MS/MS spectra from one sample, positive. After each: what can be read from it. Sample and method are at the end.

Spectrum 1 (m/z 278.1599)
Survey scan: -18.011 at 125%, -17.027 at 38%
115.075 1.00 (C6H11O2+)
149.024 0.98 (C8H5O3+)
97.065 0.74 (C6H9O+)
146.733 0.43
220.376 0.42
What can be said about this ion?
Ion formula probably C12H24NO6+. The call may need more than this one scan. Confidence 0.73. Elutes at 560 s. Energy setting: 30.

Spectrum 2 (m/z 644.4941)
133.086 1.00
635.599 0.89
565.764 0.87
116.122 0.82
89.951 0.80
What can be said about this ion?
Likely formula C32H66O11 ([M+NH4]+, ion C32H70NO11+). Much of the strong signal is not assigned to this ion. Elutes at 571 s. Energy setting: 30.

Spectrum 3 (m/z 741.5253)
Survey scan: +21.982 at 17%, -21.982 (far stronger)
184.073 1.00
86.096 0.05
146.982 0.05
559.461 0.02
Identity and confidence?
Ion formula probably C41H75NO8P+. Elutes at 550 s. Energy setting: 30.

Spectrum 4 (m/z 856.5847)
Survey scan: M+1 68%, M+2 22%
184.073 1.00 (C5H15NO4P+)
125.000 0.02
Identity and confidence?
Likely the lipid PC 42:9 (C50H82NO8P, [M+H]+). Confidence 0.73. Elutes at 546 s. Energy setting: 30.

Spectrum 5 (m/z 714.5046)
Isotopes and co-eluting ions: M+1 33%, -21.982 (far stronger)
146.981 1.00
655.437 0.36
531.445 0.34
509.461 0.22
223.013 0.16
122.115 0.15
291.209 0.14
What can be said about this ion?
Ion formula probably C37H74NNaO8P+. A better scan would help confirm this. Elutes at 541 s. Energy setting: 30.

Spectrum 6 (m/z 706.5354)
184.073 1.00 (C5H15NO4P+)
223.853 0.07
120.605 0.06
414.781 0.06
208.305 0.05
Identity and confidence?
A weak lead: PC 30:0, C38H76NO8P, [M+H]+. A better scan would help confirm this. Confidence 0.62. Elutes at 572 s. Energy setting: 30.

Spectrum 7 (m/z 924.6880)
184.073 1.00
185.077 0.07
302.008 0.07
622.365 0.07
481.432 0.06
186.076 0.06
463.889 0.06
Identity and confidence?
A weak lead: PC 44:6;O, C52H92NO9P, [M+NH4]+. The selected precursor is its M+1 isotope peak. Confidence 0.66. Elutes at 569 s. Energy setting: 30.

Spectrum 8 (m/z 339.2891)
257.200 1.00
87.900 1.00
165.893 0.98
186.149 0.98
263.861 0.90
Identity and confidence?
Ion formula probably C21H39O3+. May be an in-source fragment. Much of the strong signal is not assigned to this ion. Elutes at 571 s. Energy setting: 30.

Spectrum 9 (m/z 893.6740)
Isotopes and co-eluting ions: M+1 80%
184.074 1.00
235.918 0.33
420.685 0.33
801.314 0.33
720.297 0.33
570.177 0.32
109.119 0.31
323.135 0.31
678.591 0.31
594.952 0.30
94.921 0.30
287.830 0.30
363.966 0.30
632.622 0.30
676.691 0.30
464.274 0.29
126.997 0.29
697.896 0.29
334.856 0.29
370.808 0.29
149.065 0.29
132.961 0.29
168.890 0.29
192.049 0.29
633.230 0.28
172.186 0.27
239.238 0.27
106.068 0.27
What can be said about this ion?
Ion formula probably C51H94N2O8P+. Much of the strong signal is not assigned to this ion. Elutes at 527 s. Energy setting: 30.

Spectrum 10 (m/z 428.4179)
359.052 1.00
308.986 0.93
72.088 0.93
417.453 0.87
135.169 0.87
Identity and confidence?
Ion formula probably C27H55O3+. The selected precursor is its M+1 isotope peak. Elutes at 572 s. Energy setting: 30.

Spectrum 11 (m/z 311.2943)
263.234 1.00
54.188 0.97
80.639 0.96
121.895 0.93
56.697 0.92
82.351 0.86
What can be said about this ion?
Ion formula probably C20H39O2+. A better scan would help confirm this. Much of the strong signal is not assigned to this ion. The spectrum may be mixed. Elutes at 565 s. Energy setting: 30.

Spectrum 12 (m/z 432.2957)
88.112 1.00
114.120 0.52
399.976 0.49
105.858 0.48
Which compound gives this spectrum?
Ion formula probably C22H42NO7+. A better scan would help confirm this. Much of the strong signal is not assigned to this ion. The spectrum may be mixed. Elutes at 522 s. Energy setting: 30.

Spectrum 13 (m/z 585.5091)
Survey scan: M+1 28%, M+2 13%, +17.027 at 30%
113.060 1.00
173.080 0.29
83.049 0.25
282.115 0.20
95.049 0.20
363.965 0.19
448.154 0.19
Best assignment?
Tentative formulas, best first: C35H69O6+ (65% of fragment height). If right, neutral C35H68O6, [M+H]+. If C35H69O6+: peaks explained: 173.080 C8H13O4+, 113.060 C6H9O2+, 95.049 C6H7O+, 83.049 C5H7O+. Elutes at 564 s. Energy setting: 30.

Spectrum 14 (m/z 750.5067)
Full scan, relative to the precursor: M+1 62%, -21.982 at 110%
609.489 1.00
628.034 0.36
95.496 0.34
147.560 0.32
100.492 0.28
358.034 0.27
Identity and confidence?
Composition C42H73NO8P+; not identified further. Much of the strong signal is not assigned to this ion. Elutes at 531 s. Energy setting: 30.

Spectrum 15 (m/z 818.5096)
184.073 1.00
86.096 0.06 (C5H12N+)
645.490 0.05
646.487 0.04
185.077 0.04
146.982 0.04
524.310 0.03
Best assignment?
Likely the lipid PC 36:5 (C44H78NO8P, [M+K]+). This ion alone may not settle the call. Confidence 0.86. The spectrum may be mixed. Elutes at 568 s. Energy setting: 30.

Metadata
Source: Caenorhabditis elegans
Mass spectrometer: Thermo Orbitrap ID-X Tribrid
Medium: NGM plates with OP50, 51 mM NaCl
Time: day 1 adult
Material: whole worms (day 1 adults)
Genotype: wild type
Method: positive mode lipidomics, C18
Sample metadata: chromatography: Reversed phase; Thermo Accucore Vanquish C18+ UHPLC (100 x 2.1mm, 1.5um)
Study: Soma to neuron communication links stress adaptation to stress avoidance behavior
